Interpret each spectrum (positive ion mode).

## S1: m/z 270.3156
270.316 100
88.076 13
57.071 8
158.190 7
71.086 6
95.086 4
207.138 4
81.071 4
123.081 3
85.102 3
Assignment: Ion formula probably C18H40N+. tR 9.7 min.

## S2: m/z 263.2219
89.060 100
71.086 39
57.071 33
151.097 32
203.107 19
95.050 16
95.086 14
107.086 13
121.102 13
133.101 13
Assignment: Tentatively 2-[2-(2-octoxyethoxy)ethoxy]ethanol, CCCCCCCCOCCOCCOCCO or a related isomer (C14H30O4, [M+H]+). Likely class: Organooxygen compounds. (p = 0.51). tR 9.8 min.
Peak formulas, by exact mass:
  m/z 151.097 C6H15O4+ (loss of C8H16)
  m/z 107.086 C8H11+ (loss of C6H20O4)
  m/z 95.086 C7H11+ (loss of C7H20O4)
  m/z 95.050 C6H7O+ (loss of C8H24O3)
  m/z 71.086 C5H11+ (loss of C9H20O4)
  m/z 57.071 C4H9+
Chance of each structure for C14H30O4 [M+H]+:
  2-[2-(2-octoxyethoxy)ethoxy]ethanol, CCCCCCCCOCCOCCOCCO, p=0.37
  something else, p=0.63

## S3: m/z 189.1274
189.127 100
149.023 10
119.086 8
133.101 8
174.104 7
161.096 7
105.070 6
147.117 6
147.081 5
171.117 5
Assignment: The ion is C13H17O+. (p = 1.00). tR 9.7 min.
Peak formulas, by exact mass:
  m/z 189.127 C13H17O+ precursor
  m/z 174.104 C12H14O+•
  m/z 171.117 C13H15+ (loss of H2O)
  m/z 161.096 C11H13O+ (loss of C2H4)
  m/z 147.117 C11H15+ (loss of C2H2O)
  m/z 147.081 C10H11O+ (loss of C3H6)
  m/z 119.086 C9H11+ (loss of C4H6O)
  m/z 105.070 C8H9+ (loss of C5H8O)

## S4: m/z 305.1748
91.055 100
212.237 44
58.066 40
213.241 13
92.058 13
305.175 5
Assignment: Ion formula probably C18H25O4+. tR 9.7 min.

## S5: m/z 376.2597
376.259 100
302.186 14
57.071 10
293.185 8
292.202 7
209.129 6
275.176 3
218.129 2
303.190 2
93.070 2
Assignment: Tentatively CC(C)(C)C(=O)Nc1cc(NC(=O)C(C)(C)C)cc(NC(=O)C(C)(C)C)c1 (C21H33N3O3, [M+H]+). (p = 0.51). tR 9.8 min.
Peak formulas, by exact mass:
  m/z 376.259 C21H34N3O3+ precursor
  m/z 302.186 C17H24N3O2+ (loss of C4H10O)
  m/z 292.202 C16H26N3O2+ (loss of C5H8O)
  m/z 275.176 C16H23N2O2+ (loss of C5H11NO)
  m/z 218.129 C12H16N3O+ (loss of C9H18O2)
  m/z 209.129 C11H17N2O2+ (loss of C10H17NO)
  m/z 93.070 C7H9+
  m/z 57.071 C4H9+
Chance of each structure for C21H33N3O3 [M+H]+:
  CC(C)(C)C(=O)Nc1cc(NC(=O)C(C)(C)C)cc(NC(=O)C(C)(C)C)c1, p=0.51
  16-[(aminocarbonyl)hydrazono]stachan-18-oic acid, CC12CCC3C(CCC4C(C)(C(=O)O)CCCC34C)(CC1=NNC(N)=O)C2, p=0.04
  something else, p=0.45

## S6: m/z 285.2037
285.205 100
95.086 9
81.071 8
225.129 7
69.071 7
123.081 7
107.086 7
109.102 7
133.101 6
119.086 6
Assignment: Ion formula probably C14H30NaO4+. Another ion of the same compound would help confirm this. (p = 0.66). tR 9.8 min.
Peak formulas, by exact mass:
  m/z 285.205 C14H30NaO4+ precursor
  m/z 119.086 C9H11+ (loss of C5H19NaO4)
  m/z 109.102 C8H13+ (loss of C6H17NaO4)
  m/z 107.086 C8H11+ (loss of C6H19NaO4)
  m/z 95.086 C7H11+ (loss of C7H19NaO4)
  m/z 81.071 C6H9+
  m/z 69.071 C5H9+

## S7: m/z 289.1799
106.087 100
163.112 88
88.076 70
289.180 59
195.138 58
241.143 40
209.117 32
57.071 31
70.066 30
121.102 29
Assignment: Low-mass fragments fit 88.076 C4H10NO+. Formula: undetermined. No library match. tR 9.8 min.

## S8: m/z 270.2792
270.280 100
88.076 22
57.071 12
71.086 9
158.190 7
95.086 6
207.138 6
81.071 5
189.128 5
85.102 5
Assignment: Likely formula C17H35NO ([M+H]+, ion C17H36NO+). (p = 0.84). tR 9.7 min.
Peak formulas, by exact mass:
  m/z 270.280 C17H36NO+ precursor
  m/z 158.190 C10H24N+ (loss of C7H12O)
  m/z 95.086 C7H11+ (loss of C10H25NO)
  m/z 88.076 C4H10NO+ (loss of C13H26)
  m/z 85.102 C6H13+ (loss of C11H23NO)
  m/z 81.071 C6H9+ (loss of C11H27NO)
  m/z 71.086 C5H11+ (loss of C12H25NO)
  m/z 57.071 C4H9+

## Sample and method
Source given for the study: environmental samples
This injection: material: algae extract 15% in marine DOM; extract: PPL solid-phase extraction; method: laboratory 12
Study: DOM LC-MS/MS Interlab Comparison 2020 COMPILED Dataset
